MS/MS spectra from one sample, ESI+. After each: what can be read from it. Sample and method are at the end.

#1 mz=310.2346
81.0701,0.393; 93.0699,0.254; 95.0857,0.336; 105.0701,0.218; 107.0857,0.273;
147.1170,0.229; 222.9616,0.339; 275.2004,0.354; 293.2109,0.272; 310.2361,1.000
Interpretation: Fragments with one fitting formula: 107.0857 C8H11+, 105.0701 C8H9+, 95.0857 C7H11+, 93.0699 C7H9+, 81.0701 C6H9+. No confident formula. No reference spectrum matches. RT = 583 s

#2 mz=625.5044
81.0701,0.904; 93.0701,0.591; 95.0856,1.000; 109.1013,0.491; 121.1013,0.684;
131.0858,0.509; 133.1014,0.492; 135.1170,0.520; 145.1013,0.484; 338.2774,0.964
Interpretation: Fragments with one fitting formula: 145.1013 C11H13+, 135.1170 C10H15+, 133.1014 C10H13+, 131.0858 C10H11+, 121.1013 C9H13+, 109.1013 C8H13+, 95.0856 C7H11+, 93.0701 C7H9+, 81.0701 C6H9+. No confident formula. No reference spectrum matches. RT = 585 s

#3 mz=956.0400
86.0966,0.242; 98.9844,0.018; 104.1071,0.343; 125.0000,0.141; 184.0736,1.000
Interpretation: Fragments with one fitting formula: 104.1071 C5H14NO+, 86.0966 C5H12N+. No confident formula. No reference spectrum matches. RT = 575 s

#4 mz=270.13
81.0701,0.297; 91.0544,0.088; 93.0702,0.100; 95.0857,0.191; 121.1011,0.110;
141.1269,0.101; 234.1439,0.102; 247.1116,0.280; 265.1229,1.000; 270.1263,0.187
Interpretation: Fragments with one fitting formula: 95.0857 C7H11+, 93.0702 C7H9+, 91.0544 C7H7+, 81.0701 C6H9+. No confident formula. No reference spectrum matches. RT = 577 s

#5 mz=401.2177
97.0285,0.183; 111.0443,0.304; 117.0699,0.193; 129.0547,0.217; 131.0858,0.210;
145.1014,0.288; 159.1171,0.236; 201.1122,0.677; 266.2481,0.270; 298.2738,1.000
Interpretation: The ion at 201.1122 would be the monomer if this is a proton-bound dimer. Fragments with one fitting formula: 159.1171 C12H15+, 145.1014 C11H13+, 131.0858 C10H11+, 129.0547 C6H9O3+, 117.0699 C9H9+, 111.0443 C6H7O2+, 97.0285 C5H5O2+. No confident formula. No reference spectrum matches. RT = 586 s

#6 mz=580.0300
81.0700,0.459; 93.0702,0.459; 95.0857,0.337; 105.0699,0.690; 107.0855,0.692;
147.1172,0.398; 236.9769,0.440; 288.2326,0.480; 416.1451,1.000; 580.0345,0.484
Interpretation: Fragments with one fitting formula: 147.1172 C11H15+, 107.0855 C8H11+, 105.0699 C8H9+, 95.0857 C7H11+, 93.0702 C7H9+, 81.0700 C6H9+. No confident formula. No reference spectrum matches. RT = 576 s

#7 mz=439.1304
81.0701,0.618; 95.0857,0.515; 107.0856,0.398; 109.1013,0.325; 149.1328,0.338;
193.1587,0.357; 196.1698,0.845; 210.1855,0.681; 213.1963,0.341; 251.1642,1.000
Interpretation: Fragments with one fitting formula: 149.1328 C11H17+, 109.1013 C8H13+, 107.0856 C8H11+, 95.0857 C7H11+, 81.0701 C6H9+. No confident formula. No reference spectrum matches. RT = 578 s

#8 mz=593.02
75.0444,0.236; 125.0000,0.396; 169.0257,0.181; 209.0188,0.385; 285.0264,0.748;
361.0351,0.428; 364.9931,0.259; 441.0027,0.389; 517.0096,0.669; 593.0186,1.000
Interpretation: Fragments with one fitting formula: 75.0444 C3H7O2+. No confident formula. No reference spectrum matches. RT = 580 s

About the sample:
Species named by the depositors: Pseudonitzschia
Acquired on: Q-Exactive
Preparation in this study: Solid phase extraction (PPL) of water, eluted with methanol; reverse phase C18 LC-MS, Q Exactive, positive electrospray.
Material: coastal seawater dissolved organic matter
Extract: unfiltered
Setting: coastal seawater site
Data set: Pseudonitzschia Metabolomes
Tags: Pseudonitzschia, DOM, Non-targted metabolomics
